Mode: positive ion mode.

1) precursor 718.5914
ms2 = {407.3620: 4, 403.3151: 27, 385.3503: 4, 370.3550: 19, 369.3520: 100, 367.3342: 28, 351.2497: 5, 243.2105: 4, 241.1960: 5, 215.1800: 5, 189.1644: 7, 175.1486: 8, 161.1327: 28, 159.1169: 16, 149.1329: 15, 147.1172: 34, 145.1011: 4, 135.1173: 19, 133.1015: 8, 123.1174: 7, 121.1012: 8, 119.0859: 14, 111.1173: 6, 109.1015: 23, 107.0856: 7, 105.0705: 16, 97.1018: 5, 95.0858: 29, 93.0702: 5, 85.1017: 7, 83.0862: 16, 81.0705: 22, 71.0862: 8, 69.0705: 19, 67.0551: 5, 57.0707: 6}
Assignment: Low-mass fragments fit 161.1327 C12H17+, 159.1169 C12H15+, 149.1329 C11H17+, 147.1172 C11H15+, 135.1173 C10H15+, 133.1015 C10H13+, 123.1174 C9H15+, 121.1012 C9H13+, 119.0859 C9H11+, 111.1173 C8H15+, 109.1015 C8H13+, 107.0856 C8H11+, 105.0705 C8H9+, 97.1018 C7H13+, 95.0858 C7H11+, 85.1017 C6H13+, 83.0862 C6H11+, 81.0705 C6H9+, 71.0862 C5H11+, 69.0705 C5H9+, 67.0551 C5H7+, 57.0707 C4H9+. Retention time: 823 s.

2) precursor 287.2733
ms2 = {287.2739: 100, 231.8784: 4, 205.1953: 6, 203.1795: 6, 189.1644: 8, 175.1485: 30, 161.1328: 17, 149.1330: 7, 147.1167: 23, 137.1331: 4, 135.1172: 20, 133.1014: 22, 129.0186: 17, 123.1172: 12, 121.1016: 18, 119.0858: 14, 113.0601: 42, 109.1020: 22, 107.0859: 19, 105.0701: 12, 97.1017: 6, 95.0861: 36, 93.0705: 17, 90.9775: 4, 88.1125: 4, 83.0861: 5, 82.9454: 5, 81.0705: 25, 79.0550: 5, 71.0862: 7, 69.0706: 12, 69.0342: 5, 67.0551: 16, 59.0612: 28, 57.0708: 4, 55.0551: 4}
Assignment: Ion formula C21H35+; adduct and structure open. (p = 0.99). Retention time: 812 s.
Assigned peaks: 55.0551 C4H7+; 57.0708 C4H9+; 67.0551 C5H7+; 69.0706 C5H9+; 71.0862 C5H11+; 79.0550 C6H7+; 81.0705 C6H9+; 83.0861 C6H11+; 93.0705 C7H9+; 95.0861 C7H11+; 97.1017 C7H13+; 105.0701 C8H9+; 107.0859 C8H11+; 109.1020 C8H13+; 119.0858 C9H11+; 121.1016 C9H13+; 123.1172 C9H15+; 133.1014 C10H13+; 135.1172 C10H15+; 137.1331 C10H17+; 147.1167 C11H15+; 149.1330 C11H17+; 161.1328 C12H17+; 175.1485 C13H19+; 189.1644 C14H21+ loss of C7H14; 203.1795 C15H23+ loss of C6H12; 205.1953 C15H25+ loss of C6H10; 287.2739 C21H35+ precursor

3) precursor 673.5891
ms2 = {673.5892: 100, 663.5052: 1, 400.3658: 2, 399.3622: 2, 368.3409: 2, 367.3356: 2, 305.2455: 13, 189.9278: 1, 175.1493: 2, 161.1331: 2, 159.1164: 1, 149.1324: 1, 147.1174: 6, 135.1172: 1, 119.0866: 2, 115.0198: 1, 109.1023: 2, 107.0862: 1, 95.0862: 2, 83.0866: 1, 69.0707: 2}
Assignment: Likely formula C45H78O2 ([M+Na]+, ion C45H78NaO2+). This scan alone may not settle the call. (p = 0.79). Retention time: 813 s.
Assigned peaks: 69.0707 C5H9+; 83.0866 C6H11+; 95.0862 C7H11+; 107.0862 C8H11+; 109.1023 C8H13+; 119.0866 C9H11+; 135.1172 C10H15+; 147.1174 C11H15+; 149.1324 C11H17+; 159.1164 C12H15+; 161.1331 C12H17+; 175.1493 C13H19+; 305.2455 C18H34NaO2+; 673.5892 C45H78NaO2+ precursor

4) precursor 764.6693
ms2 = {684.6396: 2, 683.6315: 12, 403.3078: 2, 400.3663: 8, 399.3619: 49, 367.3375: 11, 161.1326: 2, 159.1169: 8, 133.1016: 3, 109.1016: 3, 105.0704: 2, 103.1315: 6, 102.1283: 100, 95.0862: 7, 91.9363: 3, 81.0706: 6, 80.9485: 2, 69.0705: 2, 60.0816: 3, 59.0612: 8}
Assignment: Low-mass fragments fit 159.1169 C12H15+, 102.1283 C6H16N+, 95.0862 C7H11+, 81.0706 C6H9+, 59.0612 C2H7N2+. Retention time: 816 s.

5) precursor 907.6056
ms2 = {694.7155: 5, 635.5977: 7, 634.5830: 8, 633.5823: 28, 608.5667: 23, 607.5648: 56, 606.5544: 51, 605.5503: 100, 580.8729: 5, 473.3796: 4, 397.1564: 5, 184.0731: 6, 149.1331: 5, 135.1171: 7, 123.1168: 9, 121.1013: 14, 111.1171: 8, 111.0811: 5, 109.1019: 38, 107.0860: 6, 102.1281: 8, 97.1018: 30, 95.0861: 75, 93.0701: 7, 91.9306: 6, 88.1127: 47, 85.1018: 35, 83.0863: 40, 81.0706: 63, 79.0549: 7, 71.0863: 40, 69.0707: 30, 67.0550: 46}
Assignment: Low-mass fragments fit 149.1331 C11H17+, 135.1171 C10H15+, 123.1168 C9H15+, 121.1013 C9H13+, 111.1171 C8H15+, 109.1019 C8H13+, 107.0860 C8H11+, 102.1281 C6H16N+, 97.1018 C7H13+, 95.0861 C7H11+, 93.0701 C7H9+, 88.1127 C5H14N+, 85.1018 C6H13+, 83.0863 C6H11+, 81.0706 C6H9+, 79.0549 C6H7+, 71.0863 C5H11+, 69.0707 C5H9+, 67.0550 C5H7+. Retention time: 821 s.

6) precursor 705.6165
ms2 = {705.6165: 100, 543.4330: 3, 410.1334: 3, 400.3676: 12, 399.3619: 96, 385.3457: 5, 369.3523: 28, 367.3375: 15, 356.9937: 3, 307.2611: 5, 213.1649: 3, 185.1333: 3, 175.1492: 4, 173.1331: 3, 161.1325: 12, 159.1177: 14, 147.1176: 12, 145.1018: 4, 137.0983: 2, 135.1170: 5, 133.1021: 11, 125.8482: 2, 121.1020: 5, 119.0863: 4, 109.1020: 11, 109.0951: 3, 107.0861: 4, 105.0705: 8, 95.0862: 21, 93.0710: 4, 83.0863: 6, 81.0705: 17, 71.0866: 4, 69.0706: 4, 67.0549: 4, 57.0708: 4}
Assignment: Ion formula probably C46H82NaO3+. (p = 0.58). Retention time: 818 s.
Assigned peaks: 57.0708 C4H9+; 67.0549 C5H7+; 69.0706 C5H9+; 71.0866 C5H11+; 81.0705 C6H9+; 83.0863 C6H11+; 93.0710 C7H9+; 95.0862 C7H11+; 105.0705 C8H9+; 107.0861 C8H11+; 109.1020 C8H13+; 121.1020 C9H13+; 133.1021 C10H13+; 135.1170 C10H15+; 145.1018 C11H13+; 147.1176 C11H15+; 159.1177 C12H15+; 161.1325 C12H17+; 175.1492 C13H19+; 307.2611 C18H36NaO2+; 705.6165 C46H82NaO3+ precursor

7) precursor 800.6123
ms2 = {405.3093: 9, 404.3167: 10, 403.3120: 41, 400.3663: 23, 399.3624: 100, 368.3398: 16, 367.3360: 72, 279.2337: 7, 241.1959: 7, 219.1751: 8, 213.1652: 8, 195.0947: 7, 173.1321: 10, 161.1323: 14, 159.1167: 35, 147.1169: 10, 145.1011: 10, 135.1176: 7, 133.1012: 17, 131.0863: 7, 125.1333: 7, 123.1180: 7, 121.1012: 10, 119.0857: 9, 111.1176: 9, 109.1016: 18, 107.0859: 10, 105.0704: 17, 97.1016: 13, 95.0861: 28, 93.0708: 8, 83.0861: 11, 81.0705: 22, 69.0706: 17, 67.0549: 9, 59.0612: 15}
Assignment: Low-mass fragments fit 147.1169 C11H15+, 145.1011 C11H13+, 135.1176 C10H15+, 133.1012 C10H13+, 131.0863 C10H11+, 125.1333 C9H17+, 123.1180 C9H15+, 121.1012 C9H13+, 119.0857 C9H11+, 111.1176 C8H15+, 109.1016 C8H13+, 107.0859 C8H11+, 105.0704 C8H9+, 97.1016 C7H13+, 95.0861 C7H11+, 93.0708 C7H9+, 83.0861 C6H11+, 81.0705 C6H9+, 69.0706 C5H9+, 67.0549 C5H7+, 59.0612 C2H7N2+. Retention time: 817 s.

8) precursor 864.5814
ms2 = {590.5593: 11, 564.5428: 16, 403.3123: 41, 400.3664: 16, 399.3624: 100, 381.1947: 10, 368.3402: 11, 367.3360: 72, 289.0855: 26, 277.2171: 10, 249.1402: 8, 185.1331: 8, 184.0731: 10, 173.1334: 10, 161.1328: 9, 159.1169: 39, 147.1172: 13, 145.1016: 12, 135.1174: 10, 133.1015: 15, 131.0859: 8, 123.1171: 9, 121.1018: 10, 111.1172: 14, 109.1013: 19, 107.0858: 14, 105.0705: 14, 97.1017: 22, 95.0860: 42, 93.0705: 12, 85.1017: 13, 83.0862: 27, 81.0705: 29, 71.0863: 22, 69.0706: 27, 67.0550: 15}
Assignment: Low-mass fragments fit 173.1334 C13H17+, 161.1328 C12H17+, 159.1169 C12H15+, 147.1172 C11H15+, 145.1016 C11H13+, 135.1174 C10H15+, 133.1015 C10H13+, 131.0859 C10H11+, 123.1171 C9H15+, 121.1018 C9H13+, 111.1172 C8H15+, 109.1013 C8H13+, 107.0858 C8H11+, 105.0705 C8H9+, 97.1017 C7H13+, 95.0860 C7H11+, 93.0705 C7H9+, 85.1017 C6H13+, 83.0862 C6H11+, 81.0705 C6H9+, 71.0863 C5H11+, 69.0706 C5H9+, 67.0550 C5H7+. Retention time: 818 s.

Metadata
Species: Homo sapiens
Extract: chloroform/methanol (2:1)
Material: plasma
Title: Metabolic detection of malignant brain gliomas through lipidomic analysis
